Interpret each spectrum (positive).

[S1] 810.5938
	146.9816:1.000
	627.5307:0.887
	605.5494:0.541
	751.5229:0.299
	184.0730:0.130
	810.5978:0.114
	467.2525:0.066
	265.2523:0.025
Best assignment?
Best ion formula, uncertain: C44H86NNaO8P+. A better scan would help confirm this. Observed at 1326 s.
Annotated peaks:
  146.9816: C2H5NaO4P+
  467.2525: C23H41NaO6P+
  605.5494: C39H73O4+
  751.5229: C41H77NaO8P+
  810.5978: precursor

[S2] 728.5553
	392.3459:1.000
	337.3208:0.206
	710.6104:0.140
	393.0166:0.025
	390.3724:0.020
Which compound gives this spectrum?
Composition C41H79NO7P+; not identified further. A better scan would help confirm this. Observed at 1328 s.

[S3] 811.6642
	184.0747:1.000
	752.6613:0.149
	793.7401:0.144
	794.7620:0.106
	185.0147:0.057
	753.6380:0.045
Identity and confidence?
A weak lead: SM 42:3;O2, C47H91N2O6P, [M+H]+. A better scan would help confirm this. Observed at 1330 s.
Annotated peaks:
  184.0747: C12H10NO+

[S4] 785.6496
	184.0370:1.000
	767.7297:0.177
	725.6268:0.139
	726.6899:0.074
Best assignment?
Likely the lipid SM 40:2;O2 (C45H89N2O6P, [M+H]+). Observed at 1320 s.
Annotated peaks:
  184.0370: C4H11NO5P+

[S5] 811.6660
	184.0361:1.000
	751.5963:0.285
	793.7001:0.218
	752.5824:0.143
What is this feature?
Best ion formula, uncertain: C47H92N2O6P+. A better scan would help confirm this. Observed at 1353 s.
Annotated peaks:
  184.0361: C4H11NO5P+
  751.5963: C45H84O6P+

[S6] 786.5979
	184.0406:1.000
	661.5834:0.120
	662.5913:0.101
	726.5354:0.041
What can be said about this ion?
Best ion formula, uncertain: C44H85NO8P+. A better scan would help confirm this. Observed at 1305 s.

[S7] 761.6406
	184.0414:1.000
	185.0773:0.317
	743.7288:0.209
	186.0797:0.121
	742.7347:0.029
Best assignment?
Best ion formula, uncertain: C43H88N2O6P+. The selected precursor is its M+2 isotope peak. Observed at 1324 s.

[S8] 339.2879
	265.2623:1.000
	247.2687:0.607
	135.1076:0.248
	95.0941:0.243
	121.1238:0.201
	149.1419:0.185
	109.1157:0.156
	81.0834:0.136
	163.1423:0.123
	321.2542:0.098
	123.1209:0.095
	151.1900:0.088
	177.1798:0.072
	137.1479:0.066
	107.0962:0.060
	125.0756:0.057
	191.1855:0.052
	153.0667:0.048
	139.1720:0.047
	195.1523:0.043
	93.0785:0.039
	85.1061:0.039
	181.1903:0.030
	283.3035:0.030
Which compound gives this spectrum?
Composition C21H39O3+; not identified further. A better scan would help confirm this. Observed at 1352 s.

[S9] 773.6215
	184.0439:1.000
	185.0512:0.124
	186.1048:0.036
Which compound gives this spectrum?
A weak lead: HexCer 37:2;O3, C43H81NO9, [M+NH4]+. Observed at 1307 s.
Annotated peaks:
  184.0439: C4H10NO7+

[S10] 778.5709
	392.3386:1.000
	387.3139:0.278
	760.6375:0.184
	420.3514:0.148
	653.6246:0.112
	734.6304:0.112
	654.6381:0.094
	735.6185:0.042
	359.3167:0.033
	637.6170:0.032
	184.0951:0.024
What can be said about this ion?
Best ion formula, uncertain: C45H81NO7P+. A better scan would help confirm this. Observed at 1347 s.

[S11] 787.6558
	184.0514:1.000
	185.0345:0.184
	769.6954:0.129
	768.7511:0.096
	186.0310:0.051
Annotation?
A weak lead: SM 40:2;O2, C45H89N2O6P, [M+H]+. The selected precursor is its M+2 isotope peak. Observed at 1342 s.

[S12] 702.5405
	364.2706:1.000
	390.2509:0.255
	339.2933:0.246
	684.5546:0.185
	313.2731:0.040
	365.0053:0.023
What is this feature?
Composition C39H77NO7P+; not identified further. A better scan would help confirm this. Observed at 1307 s.

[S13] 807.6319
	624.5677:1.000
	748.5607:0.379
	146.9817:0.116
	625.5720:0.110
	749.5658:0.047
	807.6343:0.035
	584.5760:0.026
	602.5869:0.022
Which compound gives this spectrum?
A weak lead: SM 40:2;O2, C45H89N2O6P, [M+Na]+. Observed at 1338 s.
Annotated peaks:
  146.9817: C2H5NaO4P+
  748.5607: C42H80NNaO6P+
  807.6343: precursor

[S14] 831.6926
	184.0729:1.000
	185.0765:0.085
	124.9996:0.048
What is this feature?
Likely formula C47H95N2O7P ([M+H]+, ion C47H96N2O7P+). Observed at 1354 s.
Annotated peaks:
  124.9996: C2H6O4P+
  184.0729: C5H15NO4P+

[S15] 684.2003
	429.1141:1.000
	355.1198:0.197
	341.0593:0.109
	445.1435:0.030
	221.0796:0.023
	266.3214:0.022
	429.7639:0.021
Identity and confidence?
Likely siloxane background ion. A better scan would help confirm this. Observed at 1308 s.

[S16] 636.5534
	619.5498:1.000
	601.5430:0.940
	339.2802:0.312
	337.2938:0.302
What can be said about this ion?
Best ion formula, uncertain: C39H74NO5+. Observed at 1350 s.
Annotated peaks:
  601.5430: C39H71NO3+•
  619.5498: C39H73NO4+•

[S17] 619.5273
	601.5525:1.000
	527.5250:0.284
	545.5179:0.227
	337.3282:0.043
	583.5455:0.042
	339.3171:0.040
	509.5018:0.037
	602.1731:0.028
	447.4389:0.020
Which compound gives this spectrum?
Likely inorganic or metal-containing ion. Observed at 1354 s.

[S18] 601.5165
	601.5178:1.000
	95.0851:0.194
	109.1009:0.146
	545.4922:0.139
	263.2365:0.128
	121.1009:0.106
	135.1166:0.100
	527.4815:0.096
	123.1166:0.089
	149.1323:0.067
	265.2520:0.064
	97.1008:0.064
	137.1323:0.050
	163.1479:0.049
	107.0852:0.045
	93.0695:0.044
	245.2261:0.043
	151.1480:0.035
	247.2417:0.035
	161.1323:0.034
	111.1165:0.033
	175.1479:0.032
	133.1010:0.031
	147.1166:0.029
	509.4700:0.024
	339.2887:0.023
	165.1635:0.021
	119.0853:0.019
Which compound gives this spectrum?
Best ion formula, uncertain: C39H69O4+. Observed at 1351 s.
Annotated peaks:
  93.0695: C7H9+
  95.0851: C7H11+
  97.1008: C7H13+
  107.0852: C8H11+
  109.1009: C8H13+
  111.1165: C8H15+
  119.0853: C9H11+
  121.1009: C9H13+
  123.1166: C9H15+
  133.1010: C10H13+
  135.1166: C10H15+
  137.1323: C10H17+
  147.1166: C11H15+
  149.1323: C11H17+
  151.1480: C11H19+
  161.1323: C12H17+
  163.1479: C12H19+
  165.1635: C12H21+
  175.1479: C13H19+
  245.2261: C18H29+
  247.2417: C18H31+
  263.2365: C18H31O+
  265.2520: C18H33O+
  339.2887: C21H39O3+
  509.4700: C36H61O+
  527.4815: C36H63O2+
  545.4922: C36H65O3+
  601.5178: precursor

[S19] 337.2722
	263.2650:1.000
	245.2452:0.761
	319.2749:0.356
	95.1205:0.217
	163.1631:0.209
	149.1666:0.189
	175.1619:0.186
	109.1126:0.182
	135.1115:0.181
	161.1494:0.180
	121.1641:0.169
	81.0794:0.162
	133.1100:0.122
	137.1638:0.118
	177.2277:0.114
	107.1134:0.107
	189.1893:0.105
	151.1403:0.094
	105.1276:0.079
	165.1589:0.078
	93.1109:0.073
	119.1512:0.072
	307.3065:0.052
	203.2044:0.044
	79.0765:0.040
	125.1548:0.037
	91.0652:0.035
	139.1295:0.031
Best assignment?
Best ion formula, uncertain: C21H37O3+. A better scan would help confirm this. Observed at 1352 s.

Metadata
Species: Homo sapiens
MS platform: LTQ Velos ETD
Method: LC-MS/MS lipidomics positive mode
Clinical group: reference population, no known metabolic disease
Material: blood plasma
Project: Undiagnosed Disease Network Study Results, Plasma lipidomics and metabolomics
